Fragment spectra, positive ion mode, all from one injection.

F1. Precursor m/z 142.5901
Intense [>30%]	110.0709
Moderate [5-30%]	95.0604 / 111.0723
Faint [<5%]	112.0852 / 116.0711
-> Formula: undetermined. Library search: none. RT 0.8 min.

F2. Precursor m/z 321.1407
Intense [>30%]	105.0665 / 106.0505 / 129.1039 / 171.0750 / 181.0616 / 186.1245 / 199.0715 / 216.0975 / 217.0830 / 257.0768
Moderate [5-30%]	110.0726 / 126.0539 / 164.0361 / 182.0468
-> Tentatively Ser-Gln-Ser, NC(=O)CCC(NC(=O)C(N)CO)C(=O)NC(CO)C(=O)O or a related isomer (C11H20N4O7, [M+H]+). Likely class: Polypeptides. Confidence 0.50. RT 1.0 min.
Candidates for C11H20N4O7 [M+H]+, with the chance of each: Ser-Gln-Ser, NC(=O)CCC(NC(=O)C(N)CO)C(=O)NC(CO)C(=O)O: 35% | not listed: 65%
Assigned peaks: 105.0665 C3H9N2O2+ | 106.0505 C3H8NO3+ | 126.0539 C4H6N4O+• | 181.0616 C8H9N2O3+ | 186.1245 C8H16N3O2+ | 199.0715 C8H11N2O4+ | 216.0975 C8H14N3O4+ | 217.0830 C8H13N2O5+ | 257.0768 C10H13N2O6+

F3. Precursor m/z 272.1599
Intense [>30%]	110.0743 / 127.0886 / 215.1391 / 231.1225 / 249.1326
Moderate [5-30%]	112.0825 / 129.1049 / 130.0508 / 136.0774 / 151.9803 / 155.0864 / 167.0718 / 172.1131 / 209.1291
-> Composition C12H22N3O4+; not identified further. This scan alone may not settle the call. Much of the strong signal is not assigned to this ion. RT 1.9 min.

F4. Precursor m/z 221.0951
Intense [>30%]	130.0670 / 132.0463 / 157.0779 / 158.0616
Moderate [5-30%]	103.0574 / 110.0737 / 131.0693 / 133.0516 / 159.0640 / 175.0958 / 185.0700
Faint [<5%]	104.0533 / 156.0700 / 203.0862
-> Tentative composition C8H17N2O3S+. The call may need more than this one scan. RT 2.0 min.

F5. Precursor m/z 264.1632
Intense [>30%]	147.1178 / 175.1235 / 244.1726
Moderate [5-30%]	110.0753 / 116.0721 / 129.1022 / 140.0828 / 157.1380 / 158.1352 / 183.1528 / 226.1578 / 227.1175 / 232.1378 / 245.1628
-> Neutral losses: CH4O to 232.1378. Formula: undetermined. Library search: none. RT 2.0 min.

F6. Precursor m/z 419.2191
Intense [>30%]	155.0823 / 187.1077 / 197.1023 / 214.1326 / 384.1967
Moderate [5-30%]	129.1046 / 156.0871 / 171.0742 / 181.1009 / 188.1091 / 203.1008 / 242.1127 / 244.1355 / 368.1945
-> Formula: undetermined. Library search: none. RT 2.1 min.

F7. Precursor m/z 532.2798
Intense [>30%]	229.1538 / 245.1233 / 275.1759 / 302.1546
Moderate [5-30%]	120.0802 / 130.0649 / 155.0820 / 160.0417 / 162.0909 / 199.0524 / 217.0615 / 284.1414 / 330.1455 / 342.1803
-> Low-mass fragments fit 130.0649 C9H8N+. Formula: undetermined. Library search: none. RT 5.9 min.

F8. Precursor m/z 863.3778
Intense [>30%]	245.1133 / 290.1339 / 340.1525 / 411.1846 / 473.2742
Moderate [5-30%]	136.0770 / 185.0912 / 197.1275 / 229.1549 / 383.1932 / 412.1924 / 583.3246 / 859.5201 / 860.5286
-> Low-mass fragments fit 136.0770 C8H10NO+. Formula: undetermined. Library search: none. RT 5.9 min.

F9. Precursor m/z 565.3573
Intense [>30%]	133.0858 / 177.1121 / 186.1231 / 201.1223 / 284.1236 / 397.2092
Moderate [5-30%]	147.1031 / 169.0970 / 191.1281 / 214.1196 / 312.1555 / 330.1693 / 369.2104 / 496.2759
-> Formula: undetermined. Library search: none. RT 7.0 min.

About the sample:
Sample origin: Staphylococcus aureus
Instrument: maXis
Preparation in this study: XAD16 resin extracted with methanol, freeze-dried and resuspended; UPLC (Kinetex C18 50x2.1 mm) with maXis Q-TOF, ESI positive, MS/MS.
Setting: anaerobic
Extract: methanol-water (4:1)
Medium: BHI with XAD16
Strain: JE2
Material: culture XAD16 extract
Method: C18 reversed phase, maXis Q-TOF, ESI positive
Treatment: monoculture
Data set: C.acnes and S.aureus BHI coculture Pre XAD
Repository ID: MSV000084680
